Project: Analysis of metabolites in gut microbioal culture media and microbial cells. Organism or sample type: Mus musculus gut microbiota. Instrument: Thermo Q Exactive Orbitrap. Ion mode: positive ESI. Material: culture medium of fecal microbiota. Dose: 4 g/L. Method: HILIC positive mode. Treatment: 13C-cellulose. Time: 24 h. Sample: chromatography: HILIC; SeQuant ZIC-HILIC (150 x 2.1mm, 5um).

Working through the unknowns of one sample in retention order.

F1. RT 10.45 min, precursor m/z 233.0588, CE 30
(72.0815 76) (C4H10N+),(84.0813 100) (C5H10N+),(130.0499 62) (C5H8NO3+),(130.0863 23) (C6H12NO2+),(146.0269 88) (C5H8NO2S+),(147.0763 55) (C5H11N2O3+),(192.0323 63) (C6H10NO4S+),(198.0759 38),(215.0848 39),(215.1022 27)
Assignment: Best ion formula, uncertain: C8H13N2O4S+. Likely class: Carboxylic acids and derivatives.

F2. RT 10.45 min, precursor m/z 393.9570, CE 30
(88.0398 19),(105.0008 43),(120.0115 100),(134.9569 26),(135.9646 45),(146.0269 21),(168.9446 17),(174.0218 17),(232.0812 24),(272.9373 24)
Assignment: By mass alone: 88.0398 C3H6NO2+.

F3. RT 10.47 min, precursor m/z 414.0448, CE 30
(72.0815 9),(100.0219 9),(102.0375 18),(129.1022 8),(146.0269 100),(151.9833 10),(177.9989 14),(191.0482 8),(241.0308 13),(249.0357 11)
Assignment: By mass alone: 129.1022 C6H13N2O+, 72.0815 C4H10N+. Formula candidates: C11H16N3O12S+ 0.32; C14H17N5O4PS2+ 0.16.

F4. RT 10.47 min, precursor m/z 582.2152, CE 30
(70.0658 24) (C4H8N+),(72.0815 17) (C4H10N+),(167.0814 66) (C8H11N2O2+),(195.0763 100) (C9H11N2O3+),(210.1235 22) (C10H16N3O2+),(227.1024 23) (C10H15N2O4+),(324.1186 32) (C14H18N3O6+),(344.1812 18) (C15H26N3O6+),(441.1976 15),(484.2395 26) (C21H34N5O8+)
Assignment: Ion C21H37N5O12P+, likely [M+H]+ of C21H36N5O12P; structure open.

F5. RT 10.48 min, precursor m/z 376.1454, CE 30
(72.0814 77) (C4H10N+),(84.0814 70) (C5H10N+),(87.0558 61) (C3H7N2O+),(88.0398 67) (C3H6NO2+),(89.1078 79) (C4H13N2+),(102.0553 68) (C4H8NO2+),(129.1023 100) (C6H13N2O+),(144.0113 57),(147.0763 82) (C5H11N2O3+),(216.0977 69) (C8H14N3O4+)
Assignment: [M+H]+ of C13H21N5O8; a weak lead is Asp-Asn-Gln, NC(=O)CCC(NC(=O)C(CC(N)=O)NC(=O)C(N)CC(=O)O)C(=O)O or something close to it. This scan alone may not settle the call.
Possible structures for C13H21N5O8 [M+H]+ (probability): Asp-Asn-Gln, NC(=O)CCC(NC(=O)C(CC(N)=O)NC(=O)C(N)CC(=O)O)C(=O)O 0.28; none of these 0.72

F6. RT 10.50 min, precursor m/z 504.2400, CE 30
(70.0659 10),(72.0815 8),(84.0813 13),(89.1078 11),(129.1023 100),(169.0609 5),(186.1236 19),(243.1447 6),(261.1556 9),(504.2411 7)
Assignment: By mass alone: 169.0609 C7H9N2O3+, 129.1023 C6H13N2O+, 89.1078 C4H13N2+, 84.0813 C5H10N+, 72.0815 C4H10N+, 70.0659 C4H8N+.

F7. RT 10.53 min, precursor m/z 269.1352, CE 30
(72.0815 10) (C4H10N+),(112.0508 22) (C4H6N3O+),(114.1028 28) (C5H12N3+),(166.0974 33) (C8H12N3O+),(208.1191 47) (C9H14N5O+),(209.1031 23) (C9H13N4O2+),(235.0824 11),(251.1248 10) (C10H15N6O2+),(252.1089 27) (C10H14N5O3+),(269.1353 100) (C10H17N6O3+ (precursor))
Assignment: Ion C10H17N6O3+, likely [M+H]+ of C10H16N6O3; structure open.

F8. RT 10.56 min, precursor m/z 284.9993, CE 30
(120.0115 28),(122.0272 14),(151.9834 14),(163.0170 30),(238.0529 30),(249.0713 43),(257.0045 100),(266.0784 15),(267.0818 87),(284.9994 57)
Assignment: Mass differences fit CO to 257.0045. The spectrum may be mixed.

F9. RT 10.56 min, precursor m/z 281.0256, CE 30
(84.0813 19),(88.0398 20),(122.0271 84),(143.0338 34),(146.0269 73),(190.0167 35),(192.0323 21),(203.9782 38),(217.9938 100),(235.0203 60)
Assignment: Mass differences fit CH2O2 to 235.0203. Formula candidates: C8H13N2O5S2+ 0.73. If right, neutral C8H12N2O5S2, [M+H]+. Assuming C8H13N2O5S2+: assigned ions: 235.0203 C7H11N2O3S2+, 217.9938 C7H8NO3S2+, 203.9782 C6H6NO3S2+, 192.0323 C6H10NO4S+, 190.0167 C6H8NO4S+, 146.0269 C5H8NO2S+, 143.0338 C6H7O4+, 122.0271 C3H8NO2S+, 88.0398 C3H6NO2+, 84.0813 C5H10N+.

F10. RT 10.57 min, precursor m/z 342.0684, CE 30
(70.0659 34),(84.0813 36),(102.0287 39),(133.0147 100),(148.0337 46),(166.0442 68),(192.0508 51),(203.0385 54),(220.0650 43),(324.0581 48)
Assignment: Mass differences fit H2O to 324.0581. By mass alone: 84.0813 C5H10N+. Often a marker: 84.0813 (lysine or pipecolate immonium); isomers are possible.

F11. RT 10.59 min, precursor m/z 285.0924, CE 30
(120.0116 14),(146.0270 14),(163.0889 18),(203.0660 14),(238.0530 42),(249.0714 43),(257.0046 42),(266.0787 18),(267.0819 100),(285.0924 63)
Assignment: Reads as calcium adduct ion (CaC8H23NO5S+).

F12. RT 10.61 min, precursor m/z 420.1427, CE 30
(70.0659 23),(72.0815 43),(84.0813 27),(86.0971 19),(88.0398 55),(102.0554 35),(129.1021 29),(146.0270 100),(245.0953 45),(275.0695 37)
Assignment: By mass alone: 102.0554 C4H8NO2+, 88.0398 C3H6NO2+, 86.0971 C5H12N+, 84.0813 C5H10N+, 72.0815 C4H10N+, 70.0659 C4H8N+. Often a marker: 86.0971 (leucine or isoleucine immonium), 84.0813 (lysine or pipecolate immonium), 70.0659 (proline immonium); isomers are possible. Formula candidates: C16H26N3O8S+ 0.42.

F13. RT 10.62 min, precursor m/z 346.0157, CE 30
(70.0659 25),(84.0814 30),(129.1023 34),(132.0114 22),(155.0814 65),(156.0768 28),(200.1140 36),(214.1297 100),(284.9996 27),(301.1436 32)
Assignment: By mass alone: 129.1023 C6H13N2O+, 84.0814 C5H10N+, 70.0659 C4H8N+. Often a marker: 84.0814 (lysine or pipecolate immonium), 70.0659 (proline immonium); isomers are possible.

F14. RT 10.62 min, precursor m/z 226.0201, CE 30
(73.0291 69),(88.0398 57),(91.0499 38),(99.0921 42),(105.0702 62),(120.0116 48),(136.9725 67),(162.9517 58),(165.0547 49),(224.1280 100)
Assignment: Ion C6H12NO4S2+, likely [M+H]+ of C6H11NO4S2; structure open.

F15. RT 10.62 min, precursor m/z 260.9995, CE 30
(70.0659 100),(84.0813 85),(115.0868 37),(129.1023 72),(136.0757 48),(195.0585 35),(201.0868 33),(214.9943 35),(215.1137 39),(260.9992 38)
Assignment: Mass differences fit CH2O2 to 214.9943.

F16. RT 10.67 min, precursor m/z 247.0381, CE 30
(84.0814 22) (C5H10N+),(97.0401 13) (C4H5N2O+),(127.0326 18) (C5H7N2S+),(143.0451 34) (C5H7N2O3+),(146.0270 27) (C5H8NO2S+),(173.0379 38) (C6H9N2O2S+),(200.9608 53),(201.0327 100) (C7H9N2O3S+),(245.1438 12),(247.0378 14) (C8H11N2O5S+ (precursor))
Assignment: Ion C8H11N2O5S+, likely [M+H]+ of C8H10N2O5S; structure open. Likely class: Carboxylic acids and derivatives.

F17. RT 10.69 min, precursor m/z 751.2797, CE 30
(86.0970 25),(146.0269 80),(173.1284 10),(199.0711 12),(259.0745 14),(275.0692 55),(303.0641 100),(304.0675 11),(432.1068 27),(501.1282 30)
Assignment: By mass alone: 86.0970 C5H12N+. Often a marker: 86.0970 (leucine or isoleucine immonium); isomers are possible.

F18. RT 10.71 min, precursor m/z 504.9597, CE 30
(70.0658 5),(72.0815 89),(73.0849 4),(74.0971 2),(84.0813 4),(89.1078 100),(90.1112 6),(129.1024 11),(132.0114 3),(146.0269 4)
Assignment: By mass alone: 129.1024 C6H13N2O+, 89.1078 C4H13N2+, 72.0815 C4H10N+.

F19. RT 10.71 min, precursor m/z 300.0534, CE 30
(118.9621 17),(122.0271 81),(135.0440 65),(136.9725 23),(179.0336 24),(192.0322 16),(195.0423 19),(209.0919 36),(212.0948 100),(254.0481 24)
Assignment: Mass differences fit CH2O2 to 254.0481.

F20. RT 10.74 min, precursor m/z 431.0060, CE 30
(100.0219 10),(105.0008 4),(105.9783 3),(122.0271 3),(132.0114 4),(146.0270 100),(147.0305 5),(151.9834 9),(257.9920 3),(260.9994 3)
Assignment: Formula candidates: C11H15N2O12S2+ 0.18.

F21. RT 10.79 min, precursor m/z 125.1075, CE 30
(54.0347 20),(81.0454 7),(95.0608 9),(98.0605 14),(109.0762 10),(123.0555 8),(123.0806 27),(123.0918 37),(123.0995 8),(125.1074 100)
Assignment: Best ion formula, uncertain: C7H13N2+.

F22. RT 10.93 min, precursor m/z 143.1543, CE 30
(72.0815 47) (C4H10N+),(85.0653 9),(98.0604 15),(98.0968 13) (C6H12N+),(100.1124 80) (C6H14N+),(101.1157 7),(123.0554 16),(126.0914 100),(127.0947 9),(143.1541 8) (C8H19N2+ (precursor))
Assignment: Ion C8H19N2+, likely [M+H]+ of C8H18N2; structure open. The spectrum may be mixed.

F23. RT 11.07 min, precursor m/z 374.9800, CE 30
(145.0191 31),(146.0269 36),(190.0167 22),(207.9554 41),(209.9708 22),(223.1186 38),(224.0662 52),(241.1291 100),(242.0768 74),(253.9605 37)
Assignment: Unassigned.

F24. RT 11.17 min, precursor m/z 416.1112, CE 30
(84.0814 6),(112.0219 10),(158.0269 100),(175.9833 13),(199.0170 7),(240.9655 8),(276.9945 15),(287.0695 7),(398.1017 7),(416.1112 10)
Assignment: Formula candidates: C16H22N3O8S+ 0.50. If right, neutral C16H21N3O8S, [M+H]+. Assuming C16H22N3O8S+: fragment formulas: 398.1017 C16H20N3O7S+, 287.0695 C11H15N2O5S+, 199.0170 C7H7N2O3S+, 175.9833 C4H2NO7+, 158.0269 C6H8NO2S+, 112.0219 C5H6NS+, 84.0814 C5H10N+.

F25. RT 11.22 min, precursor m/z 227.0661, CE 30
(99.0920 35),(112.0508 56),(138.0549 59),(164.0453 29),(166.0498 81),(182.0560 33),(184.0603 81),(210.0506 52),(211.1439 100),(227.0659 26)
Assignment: Best ion formula, uncertain: C9H11N2O5+. The spectrum may be mixed.

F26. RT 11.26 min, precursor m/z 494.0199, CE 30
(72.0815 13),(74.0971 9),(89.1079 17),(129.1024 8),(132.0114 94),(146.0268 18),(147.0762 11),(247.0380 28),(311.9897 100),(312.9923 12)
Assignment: By mass alone: 147.0762 C5H11N2O3+, 129.1024 C6H13N2O+, 89.1079 C4H13N2+, 74.0971 C4H12N+, 72.0815 C4H10N+. Formula candidates: C14H17N5O9PS2+ 0.16.

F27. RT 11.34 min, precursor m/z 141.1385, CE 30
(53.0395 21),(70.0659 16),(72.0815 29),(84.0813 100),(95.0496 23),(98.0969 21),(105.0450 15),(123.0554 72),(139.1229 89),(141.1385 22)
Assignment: Ion C8H17N2+, likely [M+H]+ of C8H16N2; structure open. The spectrum may be mixed.

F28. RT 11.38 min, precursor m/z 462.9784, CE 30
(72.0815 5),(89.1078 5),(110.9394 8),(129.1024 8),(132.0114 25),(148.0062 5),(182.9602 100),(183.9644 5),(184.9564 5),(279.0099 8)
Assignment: By mass alone: 129.1024 C6H13N2O+, 89.1078 C4H13N2+, 72.0815 C4H10N+.

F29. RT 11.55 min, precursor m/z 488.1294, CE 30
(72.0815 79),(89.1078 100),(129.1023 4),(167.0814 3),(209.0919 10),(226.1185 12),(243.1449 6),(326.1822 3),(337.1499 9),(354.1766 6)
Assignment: By mass alone: 89.1078 C4H13N2+, 72.0815 C4H10N+.

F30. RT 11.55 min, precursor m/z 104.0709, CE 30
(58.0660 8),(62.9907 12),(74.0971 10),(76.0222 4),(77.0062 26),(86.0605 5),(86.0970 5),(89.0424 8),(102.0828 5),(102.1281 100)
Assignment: Best ion formula, uncertain: C4H10NO2+. Some main peaks are unassigned, so the spectrum may be mixed. The spectrum may be mixed.
